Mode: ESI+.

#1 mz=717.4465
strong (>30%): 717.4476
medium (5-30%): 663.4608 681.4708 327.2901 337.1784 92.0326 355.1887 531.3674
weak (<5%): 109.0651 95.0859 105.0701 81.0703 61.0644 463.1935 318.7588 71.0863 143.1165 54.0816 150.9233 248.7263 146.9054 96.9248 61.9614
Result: Losses from the precursor: HCl to 681.4708. Fragments with one fitting formula: 109.0651 C7H9O+, 105.0701 C8H9+, 95.0859 C7H11+, 81.0703 C6H9+, 71.0863 C5H11+, 61.0644 C3H9O+. RT = 22.5 min

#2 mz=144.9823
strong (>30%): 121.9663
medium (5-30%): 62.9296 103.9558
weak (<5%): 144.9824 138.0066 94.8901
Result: Likely inorganic or metal-containing ion. (p = 0.80). RT = 22.5 min

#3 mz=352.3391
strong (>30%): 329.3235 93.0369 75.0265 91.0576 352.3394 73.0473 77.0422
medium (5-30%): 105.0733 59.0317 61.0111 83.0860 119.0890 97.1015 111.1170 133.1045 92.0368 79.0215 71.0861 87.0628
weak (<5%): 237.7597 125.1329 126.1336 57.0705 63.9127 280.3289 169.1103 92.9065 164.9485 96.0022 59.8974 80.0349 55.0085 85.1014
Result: Fragments with one fitting formula: 111.1170 C8H15+, 97.1015 C7H13+, 83.0860 C6H11+, 71.0861 C5H11+. RT = 22.6 min

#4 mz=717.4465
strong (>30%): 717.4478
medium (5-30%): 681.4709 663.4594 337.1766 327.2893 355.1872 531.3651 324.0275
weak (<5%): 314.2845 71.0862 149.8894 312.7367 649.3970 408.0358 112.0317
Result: Losses from the precursor: HCl to 681.4709. Fragments with one fitting formula: 71.0862 C5H11+. RT = 22.6 min

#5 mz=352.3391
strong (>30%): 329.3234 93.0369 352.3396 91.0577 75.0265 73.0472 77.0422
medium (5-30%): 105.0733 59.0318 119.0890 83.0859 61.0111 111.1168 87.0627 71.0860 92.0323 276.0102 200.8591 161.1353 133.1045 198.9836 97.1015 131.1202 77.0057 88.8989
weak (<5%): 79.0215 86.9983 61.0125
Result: Fragments with one fitting formula: 111.1168 C8H15+, 97.1015 C7H13+, 83.0859 C6H11+, 71.0860 C5H11+. RT = 22.7 min

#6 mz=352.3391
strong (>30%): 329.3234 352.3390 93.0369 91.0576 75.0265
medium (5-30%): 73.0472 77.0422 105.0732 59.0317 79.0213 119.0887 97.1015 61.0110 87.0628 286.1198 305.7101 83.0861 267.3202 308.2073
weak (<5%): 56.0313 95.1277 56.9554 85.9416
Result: Fragments with one fitting formula: 97.1015 C7H13+, 83.0861 C6H11+. RT = 22.8 min

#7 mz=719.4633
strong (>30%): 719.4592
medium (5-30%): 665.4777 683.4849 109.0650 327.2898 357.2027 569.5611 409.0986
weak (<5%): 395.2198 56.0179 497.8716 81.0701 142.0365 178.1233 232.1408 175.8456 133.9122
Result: Fragments with one fitting formula: 109.0650 C7H9O+, 81.0701 C6H9+. RT = 22.8 min

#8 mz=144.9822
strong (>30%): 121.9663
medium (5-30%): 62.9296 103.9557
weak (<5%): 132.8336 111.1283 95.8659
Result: Likely inorganic or metal-containing ion. (p = 0.80). RT = 22.8 min

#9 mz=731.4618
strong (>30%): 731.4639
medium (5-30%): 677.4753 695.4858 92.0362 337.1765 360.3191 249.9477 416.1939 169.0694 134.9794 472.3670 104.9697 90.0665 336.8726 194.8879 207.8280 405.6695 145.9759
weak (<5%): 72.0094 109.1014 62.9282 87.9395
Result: Losses from the precursor: HCl to 695.4858. Fragments with one fitting formula: 109.1014 C8H13+. RT = 23.0 min

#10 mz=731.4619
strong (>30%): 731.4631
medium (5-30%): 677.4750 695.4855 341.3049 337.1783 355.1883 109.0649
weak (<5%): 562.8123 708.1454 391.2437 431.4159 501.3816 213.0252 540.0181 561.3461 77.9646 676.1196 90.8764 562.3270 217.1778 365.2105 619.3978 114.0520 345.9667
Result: Losses from the precursor: HCl to 695.4855. Fragments with one fitting formula: 109.0649 C7H9O+. RT = 23.1 min

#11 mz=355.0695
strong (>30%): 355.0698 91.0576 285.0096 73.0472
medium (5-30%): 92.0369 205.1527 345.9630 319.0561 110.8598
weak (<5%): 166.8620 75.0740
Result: Likely siloxane background ion. (p = 0.95). RT = 23.1 min

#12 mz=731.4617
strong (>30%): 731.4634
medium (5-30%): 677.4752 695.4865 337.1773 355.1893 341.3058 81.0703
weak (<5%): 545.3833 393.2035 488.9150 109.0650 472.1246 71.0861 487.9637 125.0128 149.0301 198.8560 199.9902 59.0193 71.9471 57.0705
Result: Losses from the precursor: HCl to 695.4865. Fragments with one fitting formula: 109.0650 C7H9O+, 81.0703 C6H9+, 71.0861 C5H11+, 57.0705 C4H9+. RT = 23.2 min

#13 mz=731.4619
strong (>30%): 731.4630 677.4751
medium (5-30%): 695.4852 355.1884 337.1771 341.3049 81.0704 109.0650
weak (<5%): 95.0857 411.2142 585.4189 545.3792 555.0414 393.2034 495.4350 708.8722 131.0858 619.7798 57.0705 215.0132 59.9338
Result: Losses from the precursor: HCl to 695.4852. Fragments with one fitting formula: 131.0858 C10H11+, 109.0650 C7H9O+, 95.0857 C7H11+, 81.0704 C6H9+, 57.0705 C4H9+. RT = 23.2 min

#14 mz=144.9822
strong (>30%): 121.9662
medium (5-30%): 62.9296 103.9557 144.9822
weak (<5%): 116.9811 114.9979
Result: Likely inorganic or metal-containing ion. (p = 0.80). RT = 23.2 min

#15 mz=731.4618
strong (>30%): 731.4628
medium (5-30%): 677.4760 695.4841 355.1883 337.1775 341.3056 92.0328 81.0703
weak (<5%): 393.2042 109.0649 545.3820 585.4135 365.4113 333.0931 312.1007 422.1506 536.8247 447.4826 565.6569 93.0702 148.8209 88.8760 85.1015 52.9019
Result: Fragments with one fitting formula: 109.0649 C7H9O+, 93.0702 C7H9+, 85.1015 C6H13+, 81.0703 C6H9+. RT = 23.3 min

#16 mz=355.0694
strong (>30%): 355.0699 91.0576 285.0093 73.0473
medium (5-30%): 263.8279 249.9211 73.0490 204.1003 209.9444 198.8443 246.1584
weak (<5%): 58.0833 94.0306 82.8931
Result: Likely siloxane background ion. (p = 0.95). RT = 23.4 min

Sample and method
Sample origin: Caenorhabditis elegans
MS platform: Q Exactive HF
Genotype: wild type
Strain: N2 (wild type)
Material: worm body (endo-metabolome)
Method: positive mode, MS2 top10
Data set: Serotonin biosynthesis and metabolism in C. elegans
